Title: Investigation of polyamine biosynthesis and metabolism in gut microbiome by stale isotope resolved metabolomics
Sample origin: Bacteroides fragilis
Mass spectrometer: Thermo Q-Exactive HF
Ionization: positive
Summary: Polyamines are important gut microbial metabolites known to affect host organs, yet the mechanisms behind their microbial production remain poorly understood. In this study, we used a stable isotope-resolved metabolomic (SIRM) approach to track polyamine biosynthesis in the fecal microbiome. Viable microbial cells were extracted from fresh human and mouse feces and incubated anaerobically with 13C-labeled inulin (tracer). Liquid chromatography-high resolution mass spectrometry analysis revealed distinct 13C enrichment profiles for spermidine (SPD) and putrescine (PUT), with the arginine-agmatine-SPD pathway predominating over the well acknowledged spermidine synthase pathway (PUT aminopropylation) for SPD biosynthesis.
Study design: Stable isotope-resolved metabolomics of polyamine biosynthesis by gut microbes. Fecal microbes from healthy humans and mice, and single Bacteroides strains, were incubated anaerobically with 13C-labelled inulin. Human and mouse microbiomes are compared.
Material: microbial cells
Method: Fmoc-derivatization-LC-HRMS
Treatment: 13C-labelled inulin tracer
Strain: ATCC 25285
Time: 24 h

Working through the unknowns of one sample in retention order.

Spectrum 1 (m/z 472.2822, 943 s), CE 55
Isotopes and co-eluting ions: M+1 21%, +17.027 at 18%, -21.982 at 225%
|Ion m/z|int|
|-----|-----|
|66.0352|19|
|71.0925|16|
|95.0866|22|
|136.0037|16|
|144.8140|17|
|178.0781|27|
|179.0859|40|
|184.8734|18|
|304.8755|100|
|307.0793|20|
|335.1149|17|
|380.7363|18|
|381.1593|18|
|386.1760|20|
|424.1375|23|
Composition C29H39NNaO3+; not identified further. This ion alone may not settle the call. Some main peaks are unassigned, so the spectrum may be mixed.

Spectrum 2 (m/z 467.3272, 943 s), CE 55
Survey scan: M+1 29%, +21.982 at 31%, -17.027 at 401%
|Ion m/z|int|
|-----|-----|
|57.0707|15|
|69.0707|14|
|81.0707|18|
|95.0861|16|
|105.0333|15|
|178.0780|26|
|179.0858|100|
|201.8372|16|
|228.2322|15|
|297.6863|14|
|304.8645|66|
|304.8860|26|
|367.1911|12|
Ion formula probably C29H43N2O3+. (p = 0.65)

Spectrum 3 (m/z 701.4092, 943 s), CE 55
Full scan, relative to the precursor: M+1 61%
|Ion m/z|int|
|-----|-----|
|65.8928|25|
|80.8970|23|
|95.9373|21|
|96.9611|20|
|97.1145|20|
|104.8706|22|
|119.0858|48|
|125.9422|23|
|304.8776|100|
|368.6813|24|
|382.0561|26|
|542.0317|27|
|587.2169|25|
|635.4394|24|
Composition C42H63KO4P+; not identified further. This ion alone may not settle the call. Some main peaks are unassigned, so the spectrum may be mixed.

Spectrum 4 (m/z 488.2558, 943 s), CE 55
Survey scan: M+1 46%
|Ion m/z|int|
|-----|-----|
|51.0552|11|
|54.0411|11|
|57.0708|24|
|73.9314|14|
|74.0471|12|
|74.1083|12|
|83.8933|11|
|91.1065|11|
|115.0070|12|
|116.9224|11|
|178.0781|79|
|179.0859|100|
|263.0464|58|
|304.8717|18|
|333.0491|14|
Ion formula probably C29H39KNO3+. This ion alone may not settle the call. (p = 0.84)

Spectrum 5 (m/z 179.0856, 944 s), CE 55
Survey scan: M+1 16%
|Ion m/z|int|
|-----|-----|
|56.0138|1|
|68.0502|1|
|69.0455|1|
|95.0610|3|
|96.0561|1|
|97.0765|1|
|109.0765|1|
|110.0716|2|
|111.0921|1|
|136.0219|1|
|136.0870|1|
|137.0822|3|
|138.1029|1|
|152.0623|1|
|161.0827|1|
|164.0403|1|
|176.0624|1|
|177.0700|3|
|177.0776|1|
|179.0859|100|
Composition C14H11+; not identified further. A better scan would help confirm this.

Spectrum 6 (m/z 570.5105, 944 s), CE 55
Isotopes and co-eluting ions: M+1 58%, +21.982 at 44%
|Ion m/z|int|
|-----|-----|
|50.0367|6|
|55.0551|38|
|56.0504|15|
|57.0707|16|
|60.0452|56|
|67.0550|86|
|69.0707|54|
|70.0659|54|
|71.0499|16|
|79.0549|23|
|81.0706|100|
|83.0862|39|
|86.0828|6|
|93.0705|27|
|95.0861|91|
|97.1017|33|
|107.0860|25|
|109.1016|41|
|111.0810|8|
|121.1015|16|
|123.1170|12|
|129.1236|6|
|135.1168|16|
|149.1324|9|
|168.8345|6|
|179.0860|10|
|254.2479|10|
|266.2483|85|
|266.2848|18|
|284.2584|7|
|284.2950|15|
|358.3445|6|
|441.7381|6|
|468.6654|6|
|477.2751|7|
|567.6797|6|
Probably Cer 34:1;O4, C34H67NO5, as [M+H]+. (p = 0.76)

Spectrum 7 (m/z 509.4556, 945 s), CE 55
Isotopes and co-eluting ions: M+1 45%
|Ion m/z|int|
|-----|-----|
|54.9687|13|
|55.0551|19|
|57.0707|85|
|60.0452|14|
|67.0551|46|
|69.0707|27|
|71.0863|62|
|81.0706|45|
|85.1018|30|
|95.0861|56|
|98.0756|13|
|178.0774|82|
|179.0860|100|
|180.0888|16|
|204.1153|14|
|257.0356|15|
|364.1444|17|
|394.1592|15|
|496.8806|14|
Low-mass fragments fit 95.0861 C7H11+, 85.1018 C6H13+, 81.0706 C6H9+, 71.0863 C5H11+, 69.0707 C5H9+. No formula scored well. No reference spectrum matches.

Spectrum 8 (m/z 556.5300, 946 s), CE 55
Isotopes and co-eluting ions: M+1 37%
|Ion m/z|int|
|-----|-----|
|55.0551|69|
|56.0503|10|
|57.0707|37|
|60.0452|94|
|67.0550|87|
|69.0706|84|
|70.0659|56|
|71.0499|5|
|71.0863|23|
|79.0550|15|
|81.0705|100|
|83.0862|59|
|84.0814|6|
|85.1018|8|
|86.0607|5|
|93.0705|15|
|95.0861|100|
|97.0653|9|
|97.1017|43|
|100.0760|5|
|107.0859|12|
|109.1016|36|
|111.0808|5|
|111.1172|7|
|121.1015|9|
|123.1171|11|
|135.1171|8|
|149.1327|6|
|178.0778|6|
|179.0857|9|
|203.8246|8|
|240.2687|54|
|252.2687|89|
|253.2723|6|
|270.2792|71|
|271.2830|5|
Likely formula C34H69NO4 ([M+H]+, ion C34H70NO4+). (p = 0.97)

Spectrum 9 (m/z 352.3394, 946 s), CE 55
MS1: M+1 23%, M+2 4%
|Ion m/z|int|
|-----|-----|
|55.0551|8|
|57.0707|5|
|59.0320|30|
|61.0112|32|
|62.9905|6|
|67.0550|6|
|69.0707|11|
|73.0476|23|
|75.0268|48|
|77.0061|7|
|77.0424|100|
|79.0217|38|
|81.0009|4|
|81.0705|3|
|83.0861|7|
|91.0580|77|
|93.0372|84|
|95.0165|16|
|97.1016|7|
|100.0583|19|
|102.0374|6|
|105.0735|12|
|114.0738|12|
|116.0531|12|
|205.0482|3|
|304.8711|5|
Low-mass fragments fit 97.1016 C7H13+, 83.0861 C6H11+, 69.0707 C5H9+, 67.0550 C5H7+, 57.0707 C4H9+. No formula scored well. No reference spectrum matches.

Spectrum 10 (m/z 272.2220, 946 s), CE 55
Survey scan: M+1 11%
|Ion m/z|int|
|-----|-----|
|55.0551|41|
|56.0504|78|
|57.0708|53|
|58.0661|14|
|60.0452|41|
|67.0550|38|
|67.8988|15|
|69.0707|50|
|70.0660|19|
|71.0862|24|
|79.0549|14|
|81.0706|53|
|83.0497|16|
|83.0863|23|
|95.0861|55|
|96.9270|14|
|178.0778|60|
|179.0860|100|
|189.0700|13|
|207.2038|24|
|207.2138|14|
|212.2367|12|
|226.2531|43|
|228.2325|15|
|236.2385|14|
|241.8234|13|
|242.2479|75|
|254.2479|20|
Neutral losses: CO2 to 228.2325. Composition C15H30NO3+; not identified further. (p = 0.94)

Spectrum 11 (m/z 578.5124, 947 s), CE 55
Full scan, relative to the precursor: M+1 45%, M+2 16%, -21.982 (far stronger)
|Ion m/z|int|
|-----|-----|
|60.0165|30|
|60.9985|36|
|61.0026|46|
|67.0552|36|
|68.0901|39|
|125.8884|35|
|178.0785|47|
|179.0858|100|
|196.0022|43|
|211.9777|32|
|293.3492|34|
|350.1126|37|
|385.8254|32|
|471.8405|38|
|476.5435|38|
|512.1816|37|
Composition C34H69NNaO4+; not identified further. This ion alone may not settle the call. Some main peaks are unassigned, so the spectrum may be mixed.

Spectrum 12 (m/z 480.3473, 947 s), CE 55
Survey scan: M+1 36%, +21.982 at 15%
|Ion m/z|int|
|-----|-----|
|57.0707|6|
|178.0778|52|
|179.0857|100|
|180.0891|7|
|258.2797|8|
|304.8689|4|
Ion formula probably C31H46NO3+. (p = 0.85)

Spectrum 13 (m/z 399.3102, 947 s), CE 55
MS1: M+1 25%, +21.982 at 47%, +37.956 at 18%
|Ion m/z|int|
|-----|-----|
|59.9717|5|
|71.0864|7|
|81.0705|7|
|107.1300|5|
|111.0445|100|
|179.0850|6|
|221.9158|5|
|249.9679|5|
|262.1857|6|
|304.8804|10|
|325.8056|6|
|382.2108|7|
Ion formula probably C23H43O5+. A better scan would help confirm this. (p = 0.76)

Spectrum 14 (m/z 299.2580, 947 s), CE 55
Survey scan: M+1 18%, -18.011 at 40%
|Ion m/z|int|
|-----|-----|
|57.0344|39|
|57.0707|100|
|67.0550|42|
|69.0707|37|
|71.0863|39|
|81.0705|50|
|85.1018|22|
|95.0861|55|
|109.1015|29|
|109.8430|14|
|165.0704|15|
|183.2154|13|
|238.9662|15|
Tentatively the lipid MG 15:0 (C18H36O4, [M+H-H2O]+). (p = 0.50)

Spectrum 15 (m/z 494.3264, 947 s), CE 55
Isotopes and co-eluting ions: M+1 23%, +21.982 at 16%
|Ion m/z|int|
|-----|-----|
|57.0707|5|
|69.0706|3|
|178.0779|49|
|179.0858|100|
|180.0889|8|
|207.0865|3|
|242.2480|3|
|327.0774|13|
Ion formula probably C31H44NO4+. (p = 0.68)

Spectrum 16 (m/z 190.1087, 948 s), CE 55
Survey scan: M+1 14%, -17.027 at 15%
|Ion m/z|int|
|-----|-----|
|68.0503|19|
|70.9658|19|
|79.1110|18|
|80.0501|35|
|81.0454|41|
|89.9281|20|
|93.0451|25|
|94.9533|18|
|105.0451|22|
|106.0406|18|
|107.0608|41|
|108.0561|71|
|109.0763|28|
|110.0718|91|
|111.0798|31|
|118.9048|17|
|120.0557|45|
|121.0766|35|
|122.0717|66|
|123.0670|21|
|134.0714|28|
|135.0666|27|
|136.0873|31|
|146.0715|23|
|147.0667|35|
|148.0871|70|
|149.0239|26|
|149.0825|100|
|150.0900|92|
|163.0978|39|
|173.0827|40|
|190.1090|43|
Neutral losses: NH3 to 173.0827, HCN to 163.0978. Composition C9H12N5+; not identified further. A better scan would help confirm this. (p = 0.96)
